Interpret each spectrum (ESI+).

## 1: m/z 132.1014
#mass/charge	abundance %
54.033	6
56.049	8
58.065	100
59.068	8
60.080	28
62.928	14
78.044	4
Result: Composition C6H14NO2+; not identified further. This scan alone may not settle the call. RT 5.6 min.
Peak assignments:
m/z 60.080 C3H10N+ (C3H4O2 lost)
m/z 58.065 C3H8N+ (C3H6O2 lost)
m/z 56.049 C3H6N+ (C3H8O2 lost)
m/z 54.033 C3H4N+ (C3H10O2 lost)
Chance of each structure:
Alanine betaine, CC(C(=O)[O-])[N+](C)(C)C as [M+H]+ (26%)
(2-methoxy-2-oxoethyl)-trimethylazanium, COC(=O)C[N+](C)(C)C as [M]+ (5%)
Beta-alanine betaine, C[N+](C)(C)CCC(=O)[O-] as [M+H]+ (4%)
(3-hydroxy-2-oxopropyl)-trimethylazanium, C[N+](C)(C)CC(=O)CO as [M]+ (3%)
something else (62%)

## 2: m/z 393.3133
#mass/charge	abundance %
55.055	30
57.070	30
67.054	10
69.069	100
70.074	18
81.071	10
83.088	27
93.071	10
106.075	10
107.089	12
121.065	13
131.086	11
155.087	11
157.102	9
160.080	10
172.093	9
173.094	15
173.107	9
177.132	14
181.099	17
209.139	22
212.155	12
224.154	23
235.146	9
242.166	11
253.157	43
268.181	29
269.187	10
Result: Ranked ion formulas (unconfirmed): C28H41O+ (76% of fragment height). Under C28H41O+: fragments: 269.187 C19H25O+, 253.157 C18H21O+, 235.146 C18H19+, 181.099 C14H13+, 173.094 C12H13O+, 157.102 C12H13+, 155.087 C12H11+, 131.086 C10H11+, 121.065 C8H9O+, 93.071 C7H9+, 81.071 C6H9+, 69.069 C5H9+, 67.054 C5H7+, 57.070 C4H9+, 55.055 C4H7+. RT 5.7 min.

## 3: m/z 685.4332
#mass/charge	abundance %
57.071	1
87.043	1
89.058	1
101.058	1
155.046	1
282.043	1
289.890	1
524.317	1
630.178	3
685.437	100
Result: Composition C42H63NaO4P+; not identified further. Another ion of the same compound would help confirm this. RT 5.8 min.

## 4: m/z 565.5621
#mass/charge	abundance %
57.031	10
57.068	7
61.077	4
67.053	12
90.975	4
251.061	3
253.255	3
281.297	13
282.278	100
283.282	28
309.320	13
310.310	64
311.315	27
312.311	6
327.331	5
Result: [M+H]+ of C36H72N2O2; probably N-[2-(hexadecanoylamino)ethyl]octadecanamide, CCCCCCCCCCCCCCCCCC(=O)NCCNC(=O)CCCCCCCCCCCCCCC or a near isomer. RT 6.0 min.
Peak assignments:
m/z 310.310 C20H40NO+
m/z 282.278 C18H36NO+
m/z 281.297 C18H37N2+
m/z 67.053 C5H7+
m/z 57.068 C4H9+
Chance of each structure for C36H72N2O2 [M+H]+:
N-[2-(hexadecanoylamino)ethyl]octadecanamide, CCCCCCCCCCCCCCCCCC(=O)NCCNC(=O)CCCCCCCCCCCCCCC (71%)
something else (29%)

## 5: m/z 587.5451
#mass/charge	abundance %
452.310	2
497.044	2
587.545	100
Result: Composition C36H72N2NaO2+; not identified further. Another ion of the same compound would help confirm this. RT 6.0 min.

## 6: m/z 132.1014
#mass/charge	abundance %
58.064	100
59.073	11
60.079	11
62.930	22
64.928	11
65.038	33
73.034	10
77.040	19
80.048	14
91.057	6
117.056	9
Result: C6H14NO2+; most likely C6H13NO2 as [M+H]+. No structure assigned. RT 6.1 min.
Peak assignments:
m/z 80.048 C5H6N+ (CH8O2 lost)
m/z 65.038 C5H5+ (CH9NO2 lost)
m/z 60.079 C3H10N+ (C3H4O2 lost)
m/z 58.064 C3H8N+ (C3H6O2 lost)

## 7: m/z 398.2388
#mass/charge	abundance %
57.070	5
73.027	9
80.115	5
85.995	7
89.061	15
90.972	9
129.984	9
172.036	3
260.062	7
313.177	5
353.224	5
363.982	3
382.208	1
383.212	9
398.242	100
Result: Fragments with one fitting formula: 89.061 C4H9O2+, 73.027 C3H5O2+, 57.070 C4H9+. Possible markers: 89.061 (polyethylene glycol unit). RT 6.3 min.

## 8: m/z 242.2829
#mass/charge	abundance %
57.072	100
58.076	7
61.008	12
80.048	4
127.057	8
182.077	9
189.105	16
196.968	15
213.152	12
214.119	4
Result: Best ion formula, uncertain: C16H36N+. Some main peaks are unassigned, so the spectrum may be mixed. RT 6.6 min.

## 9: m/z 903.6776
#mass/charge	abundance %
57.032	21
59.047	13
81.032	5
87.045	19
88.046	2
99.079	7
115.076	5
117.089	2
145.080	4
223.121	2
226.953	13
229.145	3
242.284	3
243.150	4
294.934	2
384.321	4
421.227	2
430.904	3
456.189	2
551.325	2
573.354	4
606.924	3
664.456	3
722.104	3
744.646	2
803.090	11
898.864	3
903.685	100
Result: Fragments with one fitting formula: 87.045 C4H7O2+, 57.032 C3H5O+. RT 6.7 min.

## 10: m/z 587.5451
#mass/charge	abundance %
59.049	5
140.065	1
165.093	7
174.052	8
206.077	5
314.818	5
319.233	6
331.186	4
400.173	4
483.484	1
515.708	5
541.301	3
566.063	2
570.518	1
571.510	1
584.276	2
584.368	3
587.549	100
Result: Neutral losses: NH3 to 570.518. Fragments with one fitting formula: 59.049 C3H7O+. RT 6.8 min.

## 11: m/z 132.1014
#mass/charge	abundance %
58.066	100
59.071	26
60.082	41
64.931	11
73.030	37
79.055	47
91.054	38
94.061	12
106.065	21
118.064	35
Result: C6H14NO2+; most likely C6H13NO2 as [M+H]+. No structure assigned. This scan alone may not settle the call. RT 7.0 min.
Peak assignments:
m/z 79.055 C6H7+ (2 H2O + NH3 lost)
m/z 60.082 C3H10N+ (C3H4O2 lost)
m/z 58.066 C3H8N+ (C3H6O2 lost)

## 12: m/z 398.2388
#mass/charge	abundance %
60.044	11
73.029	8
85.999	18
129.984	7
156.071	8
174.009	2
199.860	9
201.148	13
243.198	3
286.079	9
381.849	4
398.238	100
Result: Fragments with one fitting formula: 73.029 C3H5O2+, 60.044 C2H6NO+. RT 7.2 min.

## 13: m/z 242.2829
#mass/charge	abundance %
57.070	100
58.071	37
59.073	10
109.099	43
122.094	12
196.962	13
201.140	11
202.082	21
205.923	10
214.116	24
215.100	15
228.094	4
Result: Composition C16H36N+; not identified further. Some main peaks are unassigned, so the spectrum may be mixed. RT 7.3 min.

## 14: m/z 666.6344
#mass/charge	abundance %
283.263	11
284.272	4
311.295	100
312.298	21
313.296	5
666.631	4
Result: Best ion formula, uncertain: C42H84NO4+. RT 7.6 min.
Peak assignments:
m/z 666.631 C42H84NO4+ precursor
m/z 311.295 C20H39O2+
m/z 283.263 C18H35O2+
Chance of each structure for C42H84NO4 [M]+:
dimethylbis[2-(octadecanoyloxy)ethyl]azanium, CCCCCCCCCCCCCCCCCC(=O)OCC[N+](C)(C)CCOC(=O)CCCCCCCCCCCCCCCCC (30%)
something else (70%)

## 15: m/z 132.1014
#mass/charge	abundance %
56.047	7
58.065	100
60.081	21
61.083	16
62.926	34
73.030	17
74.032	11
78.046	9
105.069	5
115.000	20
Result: Composition C6H14NO2+; not identified further. This scan alone may not settle the call. RT 7.7 min.
Peak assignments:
m/z 60.081 C3H10N+ (C3H4O2 lost)
m/z 58.065 C3H8N+ (C3H6O2 lost)
Chance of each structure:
Beta-alanine betaine, C[N+](C)(C)CCC(=O)[O-] as [M]+ (23%)
Alanine betaine, CC(C(=O)[O-])[N+](C)(C)C as [M+H]+ (6%)
(3-hydroxy-2-oxopropyl)-trimethylazanium, C[N+](C)(C)CC(=O)CO as [M]+ (5%)
(2-methoxy-2-oxoethyl)-trimethylazanium, COC(=O)C[N+](C)(C)C as [M]+ (4%)
something else (62%)

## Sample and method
Listed for the study as a whole: Scopulariopsis sp, Beauveria sp.
Instrument: 6545 Quadrupole Time-of-Flight
Study design: Extracts of many fungi co-isolated from a mullet fish gut were compared by GNPS molecular networking to find producers of scopularide lipodepsipeptides. The runs are extracts of different fungal isolates, with no replicated comparison groups.
Extract: ethyl acetate
Strain: CMB-F333
Material: fungal culture extract
Title: FISH LIBRARY Lipodepsipeptides
